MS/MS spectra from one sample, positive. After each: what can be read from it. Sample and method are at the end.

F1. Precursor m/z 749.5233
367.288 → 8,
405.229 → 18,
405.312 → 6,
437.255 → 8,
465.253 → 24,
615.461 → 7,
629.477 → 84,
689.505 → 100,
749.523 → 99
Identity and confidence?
Formula candidates: C42H74N2O7P+, score 0.10. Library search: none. RT = 3.2 min

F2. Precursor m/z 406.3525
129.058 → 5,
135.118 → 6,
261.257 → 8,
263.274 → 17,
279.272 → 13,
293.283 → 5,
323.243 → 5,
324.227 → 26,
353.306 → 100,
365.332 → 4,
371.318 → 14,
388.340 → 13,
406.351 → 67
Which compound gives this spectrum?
Mass differences fit H2O to 388.340. Formula candidates: C22H48NO5+, score 0.88. Under C22H48NO5+: main product ions: 388.340 C22H46NO4+, 353.306 C22H41O3+, 293.283 C20H37O+, 263.274 C19H35+, 261.257 C19H33+. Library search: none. RT = 3.2 min

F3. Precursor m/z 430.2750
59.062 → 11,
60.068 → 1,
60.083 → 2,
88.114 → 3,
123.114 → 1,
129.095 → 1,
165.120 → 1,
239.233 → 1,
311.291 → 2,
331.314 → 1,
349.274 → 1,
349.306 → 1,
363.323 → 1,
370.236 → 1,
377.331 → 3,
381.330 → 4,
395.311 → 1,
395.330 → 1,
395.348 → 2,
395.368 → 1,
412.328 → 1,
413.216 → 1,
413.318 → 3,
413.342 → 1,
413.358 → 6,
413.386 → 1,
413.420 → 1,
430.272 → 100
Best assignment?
Best ion formula, uncertain: C24H41NNaO2S+. Another ion of the same compound would help confirm this. RT = 3.4 min

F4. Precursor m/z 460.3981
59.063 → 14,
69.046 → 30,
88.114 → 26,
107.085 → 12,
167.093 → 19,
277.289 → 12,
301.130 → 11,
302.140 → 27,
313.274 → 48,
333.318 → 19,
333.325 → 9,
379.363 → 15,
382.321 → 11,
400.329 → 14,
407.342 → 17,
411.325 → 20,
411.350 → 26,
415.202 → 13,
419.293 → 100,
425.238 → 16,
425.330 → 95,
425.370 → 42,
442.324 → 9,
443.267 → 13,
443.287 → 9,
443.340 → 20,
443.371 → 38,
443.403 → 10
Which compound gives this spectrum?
Mass differences fit NH3 to 443.371. Low-mass fragments fit 107.085 C8H11+, 69.046 C3H5N2+. No confident formula. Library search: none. RT = 3.4 min

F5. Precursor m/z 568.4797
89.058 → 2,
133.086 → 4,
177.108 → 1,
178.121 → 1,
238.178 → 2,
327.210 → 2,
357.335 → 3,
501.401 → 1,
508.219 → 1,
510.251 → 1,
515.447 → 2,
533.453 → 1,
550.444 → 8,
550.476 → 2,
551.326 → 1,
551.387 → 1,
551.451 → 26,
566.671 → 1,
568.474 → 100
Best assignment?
Best ion formula, uncertain: C30H66NO8+. The call may need more than this one scan. RT = 3.4 min.
Annotated peaks: 551.451 C30H63O8+ (NH3 lost); 568.474 C30H66NO8+ (precursor)
Chance of each structure for C30H62O8 [M+NH4]+: CCCCCCCCCCCCCCCCOCCOCCOCCOCCOCCOCCOCCO (0.21); something else (0.79)

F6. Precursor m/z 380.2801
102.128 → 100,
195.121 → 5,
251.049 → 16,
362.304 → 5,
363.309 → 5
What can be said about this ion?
Low-mass fragments fit 102.128 C6H16N+. Formula candidates: C22H38NO4+, score 0.44. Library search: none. RT = 3.5 min

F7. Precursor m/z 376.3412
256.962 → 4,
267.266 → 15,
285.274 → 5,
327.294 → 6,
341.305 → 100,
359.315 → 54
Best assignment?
Best ion formula, uncertain: C21H46NO4+. Another ion of the same compound would help confirm this. RT = 3.6 min.
Annotated peaks: 341.305 C21H41O3+ (H2O + NH3 lost); 359.315 C21H43O4+ (NH3 lost)

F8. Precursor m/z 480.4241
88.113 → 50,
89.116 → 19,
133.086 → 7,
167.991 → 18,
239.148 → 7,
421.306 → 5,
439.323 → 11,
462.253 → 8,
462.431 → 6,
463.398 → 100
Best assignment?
Best ion formula, uncertain: C26H58NO6+. RT = 3.6 min.
Annotated peaks: 239.148 C10H23O6+; 463.398 C26H55O6+ (NH3 lost)

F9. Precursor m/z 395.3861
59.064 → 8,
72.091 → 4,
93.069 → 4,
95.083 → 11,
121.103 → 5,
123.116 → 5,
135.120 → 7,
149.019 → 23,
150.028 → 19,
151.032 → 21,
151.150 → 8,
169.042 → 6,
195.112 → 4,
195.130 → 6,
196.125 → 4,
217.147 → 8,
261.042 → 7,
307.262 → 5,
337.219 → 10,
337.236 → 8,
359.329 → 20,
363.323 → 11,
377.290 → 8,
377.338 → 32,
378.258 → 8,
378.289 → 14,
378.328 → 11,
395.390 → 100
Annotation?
Low-mass fragments fit 123.116 C9H15+, 93.069 C7H9+. No confident formula. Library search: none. RT = 3.7 min

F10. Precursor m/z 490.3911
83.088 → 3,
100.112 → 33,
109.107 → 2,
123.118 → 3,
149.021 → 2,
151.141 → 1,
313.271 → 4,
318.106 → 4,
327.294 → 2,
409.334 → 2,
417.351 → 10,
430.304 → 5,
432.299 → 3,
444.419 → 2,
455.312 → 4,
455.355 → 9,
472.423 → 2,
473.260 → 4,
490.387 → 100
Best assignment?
Mass differences fit H2O + NH3 to 455.355. Low-mass fragments fit 123.118 C9H15+, 100.112 C6H14N+. No confident formula. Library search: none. RT = 3.7 min

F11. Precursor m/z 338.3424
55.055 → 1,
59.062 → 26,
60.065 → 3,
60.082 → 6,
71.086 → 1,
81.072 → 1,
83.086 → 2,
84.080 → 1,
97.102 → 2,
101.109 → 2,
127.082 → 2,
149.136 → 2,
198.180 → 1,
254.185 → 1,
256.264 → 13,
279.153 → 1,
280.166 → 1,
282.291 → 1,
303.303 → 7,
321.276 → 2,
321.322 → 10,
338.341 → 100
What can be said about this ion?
The ion is C22H44NO+. RT = 3.8 min

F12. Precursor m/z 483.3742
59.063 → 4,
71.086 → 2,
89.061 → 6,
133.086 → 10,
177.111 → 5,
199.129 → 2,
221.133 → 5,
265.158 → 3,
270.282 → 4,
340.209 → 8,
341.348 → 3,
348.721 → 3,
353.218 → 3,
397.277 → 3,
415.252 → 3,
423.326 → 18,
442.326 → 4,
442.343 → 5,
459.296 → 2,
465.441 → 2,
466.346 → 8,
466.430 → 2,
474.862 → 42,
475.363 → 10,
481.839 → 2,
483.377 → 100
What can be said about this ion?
Mass differences fit NH3 to 466.346. Low-mass fragments fit 71.086 C5H11+. No confident formula. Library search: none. RT = 3.8 min

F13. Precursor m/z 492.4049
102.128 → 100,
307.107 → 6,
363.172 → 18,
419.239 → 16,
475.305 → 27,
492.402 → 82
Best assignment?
Low-mass fragments fit 102.128 C6H16N+. Formula candidates: C30H54NO4+, score 0.35. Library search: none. RT = 3.8 min

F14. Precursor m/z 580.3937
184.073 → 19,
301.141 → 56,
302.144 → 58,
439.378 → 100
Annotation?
Best ion formula, uncertain: C29H59NO8P+. RT = 3.9 min.
Annotated peaks: 184.073 C5H15NO4P+; 301.141 C11H26O7P+; 439.378 C27H51O4+ (C2H8NO4P lost)

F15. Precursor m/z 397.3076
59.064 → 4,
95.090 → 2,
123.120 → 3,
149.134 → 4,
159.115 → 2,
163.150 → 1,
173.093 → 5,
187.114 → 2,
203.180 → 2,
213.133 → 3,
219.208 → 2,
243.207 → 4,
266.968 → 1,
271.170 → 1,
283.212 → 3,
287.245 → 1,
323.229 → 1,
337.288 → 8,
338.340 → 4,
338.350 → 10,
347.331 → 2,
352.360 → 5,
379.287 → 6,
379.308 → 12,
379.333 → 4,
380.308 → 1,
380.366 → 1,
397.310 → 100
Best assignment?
No confident formula. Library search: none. RT = 4.0 min

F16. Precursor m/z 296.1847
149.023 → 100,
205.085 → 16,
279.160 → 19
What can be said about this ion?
[M+NH4]+ of C16H22O4; probably Dibutyl phthalate, CCCCOC(=O)c1ccccc1C(=O)OCCCC or a near isomer. RT = 4.3 min.
Annotated peaks: 149.023 C8H5O3+ (C8H21NO lost); 279.160 C16H23O4+ (NH3 lost)
Chance of each structure for C16H22O4 [M+NH4]+: Dibutyl phthalate, CCCCOC(=O)c1ccccc1C(=O)OCCCC (0.45); Diisobutyl phthalate, CC(C)COC(=O)c1ccccc1C(=O)OCC(C)C (0.03); something else (0.52)

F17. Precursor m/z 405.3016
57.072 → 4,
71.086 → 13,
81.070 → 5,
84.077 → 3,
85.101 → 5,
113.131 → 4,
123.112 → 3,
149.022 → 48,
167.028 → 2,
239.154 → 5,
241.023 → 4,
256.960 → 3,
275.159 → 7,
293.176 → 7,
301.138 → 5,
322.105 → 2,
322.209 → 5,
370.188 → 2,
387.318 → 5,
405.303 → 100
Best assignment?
Low-mass fragments fit 85.101 C6H13+, 81.070 C6H9+, 71.086 C5H11+. No confident formula. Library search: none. RT = 4.3 min

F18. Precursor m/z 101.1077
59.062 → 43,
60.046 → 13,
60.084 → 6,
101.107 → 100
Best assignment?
Best ion formula, uncertain: C5H13N2+. Possibly formed in the source. RT = 4.4 min

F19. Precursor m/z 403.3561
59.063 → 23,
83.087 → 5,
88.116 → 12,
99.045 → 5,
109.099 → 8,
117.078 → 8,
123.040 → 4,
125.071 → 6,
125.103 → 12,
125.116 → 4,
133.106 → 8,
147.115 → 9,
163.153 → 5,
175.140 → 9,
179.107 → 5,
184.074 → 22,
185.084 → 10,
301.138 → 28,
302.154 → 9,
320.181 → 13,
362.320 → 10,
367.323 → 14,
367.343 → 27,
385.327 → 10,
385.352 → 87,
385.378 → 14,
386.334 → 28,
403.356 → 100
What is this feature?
Best ion formula, uncertain: C27H47O2+. RT = 4.5 min

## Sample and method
Organism or sample type: Mus musculus
This injection: method: QTOF positive mode; treatment: BSA (control); material: macrophages; genotype: RAGE knockout
Study: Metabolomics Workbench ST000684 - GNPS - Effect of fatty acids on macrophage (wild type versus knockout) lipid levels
Keywords: Metabolomics Workbench, ST000684, MS analysis
